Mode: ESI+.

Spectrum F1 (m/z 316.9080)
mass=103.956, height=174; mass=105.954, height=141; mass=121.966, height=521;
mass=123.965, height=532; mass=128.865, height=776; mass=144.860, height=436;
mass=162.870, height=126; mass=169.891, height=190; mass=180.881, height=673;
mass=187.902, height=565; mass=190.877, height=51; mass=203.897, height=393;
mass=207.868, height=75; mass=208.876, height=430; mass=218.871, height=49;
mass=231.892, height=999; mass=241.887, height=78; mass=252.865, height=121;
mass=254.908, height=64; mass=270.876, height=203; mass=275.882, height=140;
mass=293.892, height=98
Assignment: Reads as inorganic or metal-containing ion. RT = 564 s

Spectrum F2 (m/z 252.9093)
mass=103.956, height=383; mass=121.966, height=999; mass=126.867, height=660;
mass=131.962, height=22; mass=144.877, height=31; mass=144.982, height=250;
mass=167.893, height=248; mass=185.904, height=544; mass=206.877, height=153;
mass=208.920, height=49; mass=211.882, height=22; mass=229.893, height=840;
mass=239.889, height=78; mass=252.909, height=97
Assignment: Reads as inorganic or metal-containing ion. RT = 596 s

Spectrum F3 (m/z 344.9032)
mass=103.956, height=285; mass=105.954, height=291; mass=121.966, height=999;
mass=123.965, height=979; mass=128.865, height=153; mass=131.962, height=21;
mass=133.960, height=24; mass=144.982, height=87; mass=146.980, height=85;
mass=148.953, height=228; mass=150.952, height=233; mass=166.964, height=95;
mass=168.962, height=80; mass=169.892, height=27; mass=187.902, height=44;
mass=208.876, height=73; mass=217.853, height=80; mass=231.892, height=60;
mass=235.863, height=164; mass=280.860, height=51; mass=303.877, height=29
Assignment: Reads as inorganic or metal-containing ion. RT = 562 s

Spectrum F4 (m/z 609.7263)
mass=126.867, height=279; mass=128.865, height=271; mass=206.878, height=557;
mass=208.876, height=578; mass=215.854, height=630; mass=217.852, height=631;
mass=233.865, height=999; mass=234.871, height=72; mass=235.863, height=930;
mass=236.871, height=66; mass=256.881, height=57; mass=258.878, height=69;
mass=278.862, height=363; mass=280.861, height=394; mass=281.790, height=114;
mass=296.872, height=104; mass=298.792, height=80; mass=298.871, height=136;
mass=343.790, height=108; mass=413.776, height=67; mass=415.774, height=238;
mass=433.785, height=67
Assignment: Reads as inorganic or metal-containing ion. RT = 592 s

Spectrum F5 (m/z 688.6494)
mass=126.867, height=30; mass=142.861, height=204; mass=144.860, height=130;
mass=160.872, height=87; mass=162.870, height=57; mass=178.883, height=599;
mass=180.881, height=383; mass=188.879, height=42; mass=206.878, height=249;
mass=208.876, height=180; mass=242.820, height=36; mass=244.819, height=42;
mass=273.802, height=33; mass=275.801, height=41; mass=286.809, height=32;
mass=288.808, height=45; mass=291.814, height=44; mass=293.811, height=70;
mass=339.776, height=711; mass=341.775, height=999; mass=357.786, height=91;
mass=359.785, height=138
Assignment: Reads as inorganic or metal-containing ion. RT = 596 s

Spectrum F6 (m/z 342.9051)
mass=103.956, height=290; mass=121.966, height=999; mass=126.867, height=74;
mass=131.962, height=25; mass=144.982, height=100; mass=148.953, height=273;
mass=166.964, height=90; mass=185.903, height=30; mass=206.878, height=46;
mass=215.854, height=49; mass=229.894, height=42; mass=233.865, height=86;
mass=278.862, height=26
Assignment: Reads as inorganic or metal-containing ion. RT = 562 s

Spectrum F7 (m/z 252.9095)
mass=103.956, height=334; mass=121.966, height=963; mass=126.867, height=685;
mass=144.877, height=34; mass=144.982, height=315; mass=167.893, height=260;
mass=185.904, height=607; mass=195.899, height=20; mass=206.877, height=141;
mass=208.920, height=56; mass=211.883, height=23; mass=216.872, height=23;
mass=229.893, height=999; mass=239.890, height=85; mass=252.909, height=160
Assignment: Reads as inorganic or metal-containing ion. RT = 556 s

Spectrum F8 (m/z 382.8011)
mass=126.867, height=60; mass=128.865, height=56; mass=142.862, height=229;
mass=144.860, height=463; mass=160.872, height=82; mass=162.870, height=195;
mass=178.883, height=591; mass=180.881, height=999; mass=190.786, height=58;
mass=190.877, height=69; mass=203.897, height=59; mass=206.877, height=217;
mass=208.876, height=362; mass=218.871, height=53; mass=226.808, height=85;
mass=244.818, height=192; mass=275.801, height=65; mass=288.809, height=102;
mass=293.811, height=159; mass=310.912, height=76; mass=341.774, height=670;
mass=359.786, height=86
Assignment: Reads as inorganic or metal-containing ion. RT = 557 s

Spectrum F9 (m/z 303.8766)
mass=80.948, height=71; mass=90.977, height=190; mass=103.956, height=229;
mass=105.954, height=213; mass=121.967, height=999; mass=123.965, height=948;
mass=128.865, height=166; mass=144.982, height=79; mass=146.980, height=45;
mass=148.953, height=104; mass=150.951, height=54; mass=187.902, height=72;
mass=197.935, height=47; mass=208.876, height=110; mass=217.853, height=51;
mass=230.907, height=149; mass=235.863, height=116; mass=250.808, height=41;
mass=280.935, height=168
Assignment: Reads as inorganic or metal-containing ion. RT = 579 s

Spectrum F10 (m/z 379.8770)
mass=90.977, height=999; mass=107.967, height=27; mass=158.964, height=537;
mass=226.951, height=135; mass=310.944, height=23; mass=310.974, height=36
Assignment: Reads as inorganic or metal-containing ion. RT = 583 s

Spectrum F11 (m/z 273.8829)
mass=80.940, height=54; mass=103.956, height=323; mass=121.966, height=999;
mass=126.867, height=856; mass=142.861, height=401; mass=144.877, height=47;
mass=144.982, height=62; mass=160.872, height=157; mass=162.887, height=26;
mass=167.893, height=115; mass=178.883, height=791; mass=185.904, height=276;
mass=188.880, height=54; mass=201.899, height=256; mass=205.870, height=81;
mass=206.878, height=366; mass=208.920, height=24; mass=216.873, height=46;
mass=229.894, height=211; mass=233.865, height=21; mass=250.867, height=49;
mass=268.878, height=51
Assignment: Reads as inorganic or metal-containing ion. RT = 596 s

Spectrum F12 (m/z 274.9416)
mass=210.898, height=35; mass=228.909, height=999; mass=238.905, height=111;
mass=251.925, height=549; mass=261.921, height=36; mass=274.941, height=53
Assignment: Reads as inorganic or metal-containing ion. RT = 588 s

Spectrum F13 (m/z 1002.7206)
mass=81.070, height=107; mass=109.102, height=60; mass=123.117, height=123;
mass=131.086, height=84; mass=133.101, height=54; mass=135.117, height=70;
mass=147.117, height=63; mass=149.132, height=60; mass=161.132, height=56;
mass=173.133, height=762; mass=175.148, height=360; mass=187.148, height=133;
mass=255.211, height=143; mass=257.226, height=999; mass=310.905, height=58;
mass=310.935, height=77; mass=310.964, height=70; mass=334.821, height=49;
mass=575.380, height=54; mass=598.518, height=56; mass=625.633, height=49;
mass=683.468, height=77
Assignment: Ion formula probably C65H96NO7+. RT = 566 s.
Assigned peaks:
  683.468 C45H63O5+
  598.518 C39H68NO3+
  257.226 C19H29+
  255.211 C19H27+
  187.148 C14H19+
  175.148 C13H19+
  173.133 C13H17+
  161.132 C12H17+
  149.132 C11H17+
  147.117 C11H15+
  135.117 C10H15+
  133.101 C10H13+
  131.086 C10H11+
  123.117 C9H15+
  109.102 C8H13+
  81.070 C6H9+

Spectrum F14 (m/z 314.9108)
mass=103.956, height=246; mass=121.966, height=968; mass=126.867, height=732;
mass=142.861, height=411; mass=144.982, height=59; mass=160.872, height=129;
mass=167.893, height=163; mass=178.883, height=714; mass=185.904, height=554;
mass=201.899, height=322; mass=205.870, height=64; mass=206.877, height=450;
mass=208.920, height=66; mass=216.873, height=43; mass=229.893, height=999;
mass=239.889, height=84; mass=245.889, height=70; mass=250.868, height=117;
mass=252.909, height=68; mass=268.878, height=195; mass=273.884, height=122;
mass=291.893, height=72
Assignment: Reads as inorganic or metal-containing ion. RT = 549 s

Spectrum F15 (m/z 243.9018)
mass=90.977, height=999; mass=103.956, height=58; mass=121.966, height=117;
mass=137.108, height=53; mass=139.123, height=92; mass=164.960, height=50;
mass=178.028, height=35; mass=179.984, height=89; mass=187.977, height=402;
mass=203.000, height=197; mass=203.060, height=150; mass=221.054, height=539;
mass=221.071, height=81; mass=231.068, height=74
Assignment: Not annotated. RT = 553 s

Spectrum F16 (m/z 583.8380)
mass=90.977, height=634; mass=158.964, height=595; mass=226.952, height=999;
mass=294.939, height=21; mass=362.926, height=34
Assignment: Reads as inorganic or metal-containing ion. RT = 587 s

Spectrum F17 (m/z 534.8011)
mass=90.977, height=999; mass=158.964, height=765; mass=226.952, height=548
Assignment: Reads as inorganic or metal-containing ion. RT = 586 s

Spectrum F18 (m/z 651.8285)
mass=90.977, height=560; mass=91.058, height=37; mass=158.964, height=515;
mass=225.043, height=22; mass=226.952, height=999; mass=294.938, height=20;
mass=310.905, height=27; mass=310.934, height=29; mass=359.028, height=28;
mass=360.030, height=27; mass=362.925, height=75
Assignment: Reads as inorganic or metal-containing ion. RT = 587 s

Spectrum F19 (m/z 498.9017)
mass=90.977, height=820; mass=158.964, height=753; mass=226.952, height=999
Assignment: Likely salt cluster ion: C7H3O10F6Na6+. RT = 586 s

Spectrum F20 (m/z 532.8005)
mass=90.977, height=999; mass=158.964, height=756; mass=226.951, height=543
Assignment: Reads as inorganic or metal-containing ion. RT = 582 s

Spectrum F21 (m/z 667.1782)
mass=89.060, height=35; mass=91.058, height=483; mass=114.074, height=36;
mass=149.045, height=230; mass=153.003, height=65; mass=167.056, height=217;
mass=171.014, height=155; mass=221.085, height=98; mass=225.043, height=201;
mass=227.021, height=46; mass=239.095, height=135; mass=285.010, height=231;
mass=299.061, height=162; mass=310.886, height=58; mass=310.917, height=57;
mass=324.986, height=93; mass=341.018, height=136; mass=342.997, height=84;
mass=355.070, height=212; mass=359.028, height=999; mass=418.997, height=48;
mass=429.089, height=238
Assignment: Reads as siloxane background ion. RT = 588 s

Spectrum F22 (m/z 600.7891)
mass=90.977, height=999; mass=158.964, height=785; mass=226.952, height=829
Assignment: Reads as inorganic or metal-containing ion. RT = 585 s

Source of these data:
MS platform: Q Exactive
Preparation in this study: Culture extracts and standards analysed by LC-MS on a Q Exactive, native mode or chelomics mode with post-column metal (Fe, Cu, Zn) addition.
Material: domoic acid standard
Run type: standard
Data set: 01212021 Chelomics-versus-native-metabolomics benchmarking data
